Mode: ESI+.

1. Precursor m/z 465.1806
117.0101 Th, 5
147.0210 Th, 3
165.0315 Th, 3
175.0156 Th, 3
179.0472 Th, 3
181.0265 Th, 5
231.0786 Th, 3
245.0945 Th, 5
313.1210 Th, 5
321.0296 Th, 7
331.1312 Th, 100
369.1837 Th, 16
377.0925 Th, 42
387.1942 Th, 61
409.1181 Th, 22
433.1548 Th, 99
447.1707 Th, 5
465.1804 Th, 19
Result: Neutral losses: CH4O to 433.1548, C4H8 to 409.1181. Formula candidates: C20H35O8P2+ 0.64. Top candidate: [M+H]+ of C20H34O8P2. Under C20H35O8P2+: fragment formulas: 447.1707 C20H33O7P2+, 433.1548 C19H31O7P2+, 409.1181 C16H27O8P2+, 377.0925 C15H23O7P2+, 369.1837 C19H30O5P+, 321.0296 C11H15O7P2+, 313.1210 C15H22O5P+, 245.0945 C11H18O4P+, 181.0265 C5H10O5P+. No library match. RT 240 s.

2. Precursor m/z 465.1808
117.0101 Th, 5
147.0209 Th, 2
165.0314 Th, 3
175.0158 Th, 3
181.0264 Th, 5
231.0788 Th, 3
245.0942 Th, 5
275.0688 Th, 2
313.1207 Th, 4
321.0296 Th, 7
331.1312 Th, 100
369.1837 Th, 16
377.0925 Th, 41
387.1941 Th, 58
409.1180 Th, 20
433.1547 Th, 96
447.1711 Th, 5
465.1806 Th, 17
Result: Neutral losses: CH4O to 433.1547, C4H8 to 409.1180. Formula candidates: C20H35O8P2+ 0.62. Top candidate: [M+H]+ of C20H34O8P2. Under C20H35O8P2+: assigned ions: 447.1711 C20H33O7P2+, 433.1547 C19H31O7P2+, 409.1180 C16H27O8P2+, 377.0925 C15H23O7P2+, 369.1837 C19H30O5P+, 321.0296 C11H15O7P2+, 313.1207 C15H22O5P+, 245.0942 C11H18O4P+, 181.0264 C5H10O5P+. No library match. RT 249 s.

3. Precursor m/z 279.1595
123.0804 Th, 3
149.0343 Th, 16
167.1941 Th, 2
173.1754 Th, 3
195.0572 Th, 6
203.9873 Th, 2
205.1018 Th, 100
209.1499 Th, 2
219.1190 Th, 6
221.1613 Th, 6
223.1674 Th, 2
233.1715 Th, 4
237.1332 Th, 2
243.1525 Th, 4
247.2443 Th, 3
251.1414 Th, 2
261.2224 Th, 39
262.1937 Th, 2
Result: The ion is C16H23O4+. A better scan would help confirm this. RT 226 s.

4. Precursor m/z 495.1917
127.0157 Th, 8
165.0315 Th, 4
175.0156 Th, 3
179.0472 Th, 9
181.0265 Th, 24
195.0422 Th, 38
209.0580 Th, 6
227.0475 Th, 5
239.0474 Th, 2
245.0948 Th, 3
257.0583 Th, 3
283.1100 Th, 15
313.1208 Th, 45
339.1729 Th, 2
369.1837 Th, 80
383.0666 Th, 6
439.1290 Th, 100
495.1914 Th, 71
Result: Neutral losses: C4H8 to 439.1290. Formula candidates: C21H37O9P2+ 0.80. Top candidate: [M+H]+ of C21H36O9P2. Under C21H37O9P2+: fragments: 439.1290 C17H29O9P2+, 383.0666 C13H21O9P2+, 369.1837 C19H30O5P+, 313.1208 C15H22O5P+, 283.1100 C14H20O4P+, 227.0475 C10H12O4P+, 209.0580 C7H14O5P+, 195.0422 C6H12O5P+, 181.0265 C5H10O5P+, 179.0472 C6H12O4P+, 127.0157 C2H8O4P+. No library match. RT 250 s.

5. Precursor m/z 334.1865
95.0857 Th, 26 C7H11+
97.0648 Th, 62 C6H9O+
99.0441 Th, 71 C5H7O2+
101.0598 Th, 54 C5H9O2+
109.0653 Th, 33 C7H9O+
111.0442 Th, 23 C6H7O2+
113.0597 Th, 30 C6H9O2+
115.0753 Th, 25 C6H11O2+
123.0806 Th, 30 C8H11O+
131.0704 Th, 45 C6H11O3+
169.0861 Th, 59 C9H13O3+
209.2304 Th, 14
240.1277 Th, 15
258.1811 Th, 22
273.1833 Th, 16
296.1956 Th, 42
315.1939 Th, 41
316.2004 Th, 100
Result: Ion C15H28NO7+, likely [M+NH4]+ of C15H24O7; structure open. A better scan would help confirm this. Estimated probability 0.72. RT 203 s.

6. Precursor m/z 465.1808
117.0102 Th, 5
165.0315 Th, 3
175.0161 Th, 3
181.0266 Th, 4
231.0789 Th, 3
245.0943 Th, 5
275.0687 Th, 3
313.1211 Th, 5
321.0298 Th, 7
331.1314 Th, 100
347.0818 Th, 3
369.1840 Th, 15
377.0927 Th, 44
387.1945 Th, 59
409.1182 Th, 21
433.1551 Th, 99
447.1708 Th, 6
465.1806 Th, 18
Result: Neutral losses: CH4O to 433.1551, C4H8 to 409.1182. Formula candidates: C20H35O8P2+ 0.61. Top candidate: [M+H]+ of C20H34O8P2. Under C20H35O8P2+: fragment formulas: 447.1708 C20H33O7P2+, 433.1551 C19H31O7P2+, 409.1182 C16H27O8P2+, 377.0927 C15H23O7P2+, 369.1840 C19H30O5P+, 321.0298 C11H15O7P2+, 313.1211 C15H22O5P+, 245.0943 C11H18O4P+. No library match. RT 227 s.

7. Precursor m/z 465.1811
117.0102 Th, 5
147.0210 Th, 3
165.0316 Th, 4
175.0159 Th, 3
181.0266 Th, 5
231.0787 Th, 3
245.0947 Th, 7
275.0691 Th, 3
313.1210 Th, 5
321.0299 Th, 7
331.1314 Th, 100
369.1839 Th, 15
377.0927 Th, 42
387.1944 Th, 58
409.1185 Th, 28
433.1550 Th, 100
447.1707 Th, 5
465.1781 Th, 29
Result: Neutral losses: CH4O to 433.1550, C4H8 to 409.1185. Formula candidates: C20H35O8P2+ 0.50. Top candidate: [M+H]+ of C20H34O8P2. Under C20H35O8P2+: fragments: 447.1707 C20H33O7P2+, 433.1550 C19H31O7P2+, 409.1185 C16H27O8P2+, 377.0927 C15H23O7P2+, 369.1839 C19H30O5P+, 321.0299 C11H15O7P2+, 313.1210 C15H22O5P+, 245.0947 C11H18O4P+, 181.0266 C5H10O5P+. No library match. RT 219 s.

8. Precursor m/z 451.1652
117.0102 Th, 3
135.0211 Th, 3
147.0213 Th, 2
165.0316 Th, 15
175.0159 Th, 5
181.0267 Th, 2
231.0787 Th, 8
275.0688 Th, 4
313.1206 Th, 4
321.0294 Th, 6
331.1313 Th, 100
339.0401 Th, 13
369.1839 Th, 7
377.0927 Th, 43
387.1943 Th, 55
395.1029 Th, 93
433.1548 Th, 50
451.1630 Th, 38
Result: Neutral losses: H2O to 433.1548, C4H8 to 395.1029. Formula candidates: C19H33O8P2+ 0.57; C24H29NaO5P+ 0.08. Top candidate: [M+H]+ of C19H32O8P2. Under C19H33O8P2+: assigned ions: 433.1548 C19H31O7P2+, 395.1029 C15H25O8P2+, 377.0927 C15H23O7P2+, 369.1839 C19H30O5P+, 339.0401 C11H17O8P2+, 321.0294 C11H15O7P2+, 313.1206 C15H22O5P+, 231.0787 C10H16O4P+, 175.0159 C6H8O4P+, 165.0316 C5H10O4P+. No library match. RT 221 s.

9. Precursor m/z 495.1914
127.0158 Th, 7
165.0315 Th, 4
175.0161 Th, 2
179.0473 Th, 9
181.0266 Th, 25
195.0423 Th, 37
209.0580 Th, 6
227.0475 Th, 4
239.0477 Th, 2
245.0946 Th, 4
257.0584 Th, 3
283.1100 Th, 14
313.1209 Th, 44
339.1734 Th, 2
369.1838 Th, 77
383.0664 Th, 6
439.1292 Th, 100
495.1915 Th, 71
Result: Neutral losses: C4H8 to 439.1292. Formula candidates: C21H37O9P2+ 0.78. Top candidate: [M+H]+ of C21H36O9P2. Under C21H37O9P2+: assigned ions: 439.1292 C17H29O9P2+, 383.0664 C13H21O9P2+, 369.1838 C19H30O5P+, 313.1209 C15H22O5P+, 283.1100 C14H20O4P+, 227.0475 C10H12O4P+, 209.0580 C7H14O5P+, 195.0423 C6H12O5P+, 181.0266 C5H10O5P+, 179.0473 C6H12O4P+, 165.0315 C5H10O4P+, 127.0158 C2H8O4P+. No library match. RT 241 s.

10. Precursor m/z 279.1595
109.1016 Th, 5 C8H13+
111.0799 Th, 5 C7H11O+
123.0804 Th, 7 C8H11O+
123.1167 Th, 5 C9H15+
135.0802 Th, 5 C9H11O+
137.0949 Th, 5
149.0238 Th, 100 C8H5O3+
201.0456 Th, 6
215.1439 Th, 5 C15H19O+ (loss of CH2O2 + H2O)
219.1056 Th, 5
219.1387 Th, 10 C14H19O2+ (loss of C2H4O2)
221.1193 Th, 5
233.1537 Th, 8 C15H21O2+ (loss of CH2O2)
251.1789 Th, 6
261.1098 Th, 6
261.1477 Th, 11
261.1846 Th, 19
261.2207 Th, 8
Result: Ion C16H23O4+, likely [M+H]+ of C16H22O4; structure open. Class: Benzene and substituted derivatives. Estimated probability 0.88. RT 214 s.
Ranked candidates for C16H22O4 [M+H]+: Dibutyl phthalate, CCCCOC(=O)c1ccccc1C(=O)OCCCC, p=13%; not listed, p=87%

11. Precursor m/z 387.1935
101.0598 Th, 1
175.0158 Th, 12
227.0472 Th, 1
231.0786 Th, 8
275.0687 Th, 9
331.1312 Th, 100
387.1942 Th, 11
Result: Neutral losses: C4H8 to 331.1312. Formula candidates: C19H32O6P+ 0.55; C24H28NaO3+ 0.08. Top candidate: [M+H]+ of C19H31O6P. Under C19H32O6P+: fragments: 331.1312 C15H24O6P+, 275.0687 C11H16O6P+, 231.0786 C10H16O4P+, 175.0158 C6H8O4P+. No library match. RT 253 s.

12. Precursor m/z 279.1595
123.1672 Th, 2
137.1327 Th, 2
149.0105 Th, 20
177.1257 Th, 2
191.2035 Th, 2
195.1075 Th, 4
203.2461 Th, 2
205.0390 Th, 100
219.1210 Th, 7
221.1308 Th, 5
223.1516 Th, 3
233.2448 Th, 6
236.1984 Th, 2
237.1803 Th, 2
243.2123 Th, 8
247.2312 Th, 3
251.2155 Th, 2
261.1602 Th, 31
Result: The ion is C16H23O4+. A better scan would help confirm this. Some main peaks are unassigned, so the spectrum may be mixed. RT 215 s.

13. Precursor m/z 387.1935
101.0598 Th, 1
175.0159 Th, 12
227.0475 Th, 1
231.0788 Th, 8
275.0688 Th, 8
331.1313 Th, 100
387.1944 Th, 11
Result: Neutral losses: C4H8 to 331.1313. Formula candidates: C19H32O6P+ 0.56; C24H28NaO3+ 0.09. Top candidate: [M+H]+ of C19H31O6P. Under C19H32O6P+: main product ions: 331.1313 C15H24O6P+, 275.0688 C11H16O6P+, 231.0788 C10H16O4P+, 175.0159 C6H8O4P+. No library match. RT 243 s.

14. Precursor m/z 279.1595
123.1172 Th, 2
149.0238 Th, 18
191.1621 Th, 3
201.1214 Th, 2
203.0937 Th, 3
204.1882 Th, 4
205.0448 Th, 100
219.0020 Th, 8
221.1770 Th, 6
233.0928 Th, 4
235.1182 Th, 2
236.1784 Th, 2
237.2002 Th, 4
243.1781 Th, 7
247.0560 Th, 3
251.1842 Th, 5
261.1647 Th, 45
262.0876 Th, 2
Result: Tentative composition C16H23O4+. Some main peaks are unassigned, so the spectrum may be mixed. RT 191 s.

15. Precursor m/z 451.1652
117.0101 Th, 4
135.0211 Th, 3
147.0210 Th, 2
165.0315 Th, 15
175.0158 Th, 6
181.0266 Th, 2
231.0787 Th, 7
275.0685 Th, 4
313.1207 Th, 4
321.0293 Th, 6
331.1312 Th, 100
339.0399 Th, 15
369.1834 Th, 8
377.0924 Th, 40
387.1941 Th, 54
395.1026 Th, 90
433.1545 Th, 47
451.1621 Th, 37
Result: Neutral losses: H2O to 433.1545, C4H8 to 395.1026. Formula candidates: C19H33O8P2+ 0.64; C24H29NaO5P+ 0.09. Top candidate: [M+H]+ of C19H32O8P2. Under C19H33O8P2+: main product ions: 433.1545 C19H31O7P2+, 395.1026 C15H25O8P2+, 377.0924 C15H23O7P2+, 369.1834 C19H30O5P+, 339.0399 C11H17O8P2+, 321.0293 C11H15O7P2+, 313.1207 C15H22O5P+, 231.0787 C10H16O4P+, 175.0158 C6H8O4P+, 165.0315 C5H10O4P+. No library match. RT 196 s.

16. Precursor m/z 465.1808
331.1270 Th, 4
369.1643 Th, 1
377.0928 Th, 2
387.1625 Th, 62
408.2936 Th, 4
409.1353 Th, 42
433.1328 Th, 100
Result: Formula candidates: C29H25N2O4+ 0.59. Top candidate: [M+H]+ of C29H24N2O4. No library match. RT 228 s.

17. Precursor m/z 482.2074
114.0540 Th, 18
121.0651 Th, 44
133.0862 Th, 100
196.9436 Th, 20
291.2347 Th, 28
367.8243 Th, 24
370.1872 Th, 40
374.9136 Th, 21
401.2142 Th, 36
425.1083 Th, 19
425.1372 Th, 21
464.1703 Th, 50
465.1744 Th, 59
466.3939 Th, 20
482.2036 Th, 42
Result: Fragments with one fitting formula: 133.0862 C6H13O3+, 121.0651 C8H9O+. Often a marker: 133.0862 (polyethylene glycol unit); isomers are possible. Formula: undetermined. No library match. RT 239 s.

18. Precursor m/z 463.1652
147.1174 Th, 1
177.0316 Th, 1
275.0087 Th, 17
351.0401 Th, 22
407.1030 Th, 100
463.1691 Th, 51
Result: Neutral losses: C4H8 to 407.1030. Formula candidates: C29H23N2O4+ 0.27. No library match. RT 224 s.

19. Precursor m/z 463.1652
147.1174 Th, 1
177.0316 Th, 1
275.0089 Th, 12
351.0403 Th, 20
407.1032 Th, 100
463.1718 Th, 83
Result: Neutral losses: C4H8 to 407.1032. Formula candidates: C29H23N2O4+ 0.27. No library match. RT 234 s.

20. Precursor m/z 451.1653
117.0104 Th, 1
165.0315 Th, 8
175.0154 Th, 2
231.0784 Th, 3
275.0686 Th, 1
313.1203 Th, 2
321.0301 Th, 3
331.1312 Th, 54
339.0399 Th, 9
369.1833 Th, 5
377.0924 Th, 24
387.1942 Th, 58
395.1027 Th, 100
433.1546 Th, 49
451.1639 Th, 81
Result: Neutral losses: H2O to 433.1546, C4H8 to 395.1027. Formula candidates: C19H33O8P2+ 0.55. Top candidate: [M+H]+ of C19H32O8P2. Under C19H33O8P2+: peaks explained: 433.1546 C19H31O7P2+, 395.1027 C15H25O8P2+, 377.0924 C15H23O7P2+, 369.1833 C19H30O5P+, 339.0399 C11H17O8P2+, 165.0315 C5H10O4P+. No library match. RT 207 s.

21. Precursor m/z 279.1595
109.1011 Th, 7 C8H13+
111.0444 Th, 7 C6H7O2+
123.0808 Th, 10 C8H11O+
137.0957 Th, 11 C9H13O+
149.0237 Th, 100 C8H5O3+
151.0769 Th, 7
151.1117 Th, 7 C10H15O+
171.0116 Th, 11
191.1052 Th, 8
219.1380 Th, 9 C14H19O2+ (loss of C2H4O2)
221.1154 Th, 7
233.1534 Th, 12 C15H21O2+ (loss of CH2O2)
243.1362 Th, 9
243.1732 Th, 8
261.1091 Th, 8
261.1472 Th, 15
261.1840 Th, 14
261.2215 Th, 9
Result: Ion C16H23O4+, likely [M+H]+ of C16H22O4; structure open. Class: Benzene and substituted derivatives. Estimated probability 0.89. RT 190 s.

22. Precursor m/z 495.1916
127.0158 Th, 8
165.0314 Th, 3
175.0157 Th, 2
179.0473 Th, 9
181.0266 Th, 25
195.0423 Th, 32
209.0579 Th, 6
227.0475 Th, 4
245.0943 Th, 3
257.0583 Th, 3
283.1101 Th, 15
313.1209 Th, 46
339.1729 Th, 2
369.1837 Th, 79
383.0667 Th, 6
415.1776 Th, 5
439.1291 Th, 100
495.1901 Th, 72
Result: Neutral losses: C4H8 to 439.1291. Formula candidates: C21H37O9P2+ 0.67. Top candidate: [M+H]+ of C21H36O9P2. Under C21H37O9P2+: fragment formulas: 439.1291 C17H29O9P2+, 383.0667 C13H21O9P2+, 369.1837 C19H30O5P+, 313.1209 C15H22O5P+, 283.1101 C14H20O4P+, 227.0475 C10H12O4P+, 209.0579 C7H14O5P+, 195.0423 C6H12O5P+, 181.0266 C5H10O5P+, 179.0473 C6H12O4P+, 127.0158 C2H8O4P+. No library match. RT 228 s.

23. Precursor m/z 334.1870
95.0861 Th, 19 C7H11+
97.0646 Th, 84 C6H9O+
99.0440 Th, 73 C5H7O2+
101.0600 Th, 30 C5H9O2+
109.0653 Th, 37 C7H9O+
111.0449 Th, 19 C6H7O2+
113.0598 Th, 49 C6H9O2+
115.0752 Th, 51 C6H11O2+
127.0861 Th, 28
128.0934 Th, 27
131.0708 Th, 47 C6H11O3+
157.0861 Th, 20 C8H13O3+
169.0861 Th, 52 C9H13O3+
206.1123 Th, 39
274.1859 Th, 33
288.2085 Th, 33
316.1518 Th, 19 C15H24O7+•
316.2234 Th, 100
Result: Tentative composition C15H28NO7+. This spectrum alone may not be enough to confirm it. Estimated probability 0.76. RT 191 s.

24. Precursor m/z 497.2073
97.0050 Th, 16 CH6O3P+
149.0366 Th, 6 C5H10O3P+
167.0472 Th, 8 C5H12O4P+
181.0266 Th, 6 C5H10O5P+
189.0317 Th, 20 C7H10O4P+
197.0580 Th, 51 C6H14O5P+
241.0634 Th, 13 C11H14O4P+
245.0945 Th, 100 C11H18O4P+
301.1572 Th, 35 C15H26O4P+
314.1244 Th, 7
370.1869 Th, 15
371.1897 Th, 7
391.1080 Th, 6
401.2100 Th, 52 C20H34O6P+ (loss of CH5O3P)
419.2203 Th, 16
440.1328 Th, 16
441.1346 Th, 10
447.1709 Th, 12 C20H33O7P2+ (loss of CH6O2)
Result: Tentative composition C21H39O9P2+. Estimated probability 0.51. RT 229 s.

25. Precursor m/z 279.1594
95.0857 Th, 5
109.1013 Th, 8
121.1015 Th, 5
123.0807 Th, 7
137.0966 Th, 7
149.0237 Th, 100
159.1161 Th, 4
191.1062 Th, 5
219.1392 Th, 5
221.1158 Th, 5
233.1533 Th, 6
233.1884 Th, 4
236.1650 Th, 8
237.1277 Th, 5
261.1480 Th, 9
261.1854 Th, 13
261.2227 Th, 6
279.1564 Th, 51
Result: Formula candidates: C16H23O4+ 0.88. Top candidate: [M+H]+ of C16H22O4. Under C16H23O4+: main product ions: 261.1480 C16H21O3+, 233.1533 C15H21O2+, 219.1392 C14H19O2+, 191.1062 C12H15O2+, 159.1161 C12H15+, 149.0237 C8H5O3+, 137.0966 C9H13O+, 123.0807 C8H11O+, 121.1015 C9H13+, 109.1013 C8H13+, 95.0857 C7H11+. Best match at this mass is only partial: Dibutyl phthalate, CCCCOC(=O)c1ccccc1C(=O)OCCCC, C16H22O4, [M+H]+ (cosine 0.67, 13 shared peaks). RT 238 s.

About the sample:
Sample origin: Homo sapiens
Instrument: LTQ Velos ETD
Preparation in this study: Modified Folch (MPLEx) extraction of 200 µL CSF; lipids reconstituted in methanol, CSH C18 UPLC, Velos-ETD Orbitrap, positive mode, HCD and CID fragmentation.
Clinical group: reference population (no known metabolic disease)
Method: lipidomics LC-MS/MS positive mode
Material: cerebrospinal fluid
Dataset: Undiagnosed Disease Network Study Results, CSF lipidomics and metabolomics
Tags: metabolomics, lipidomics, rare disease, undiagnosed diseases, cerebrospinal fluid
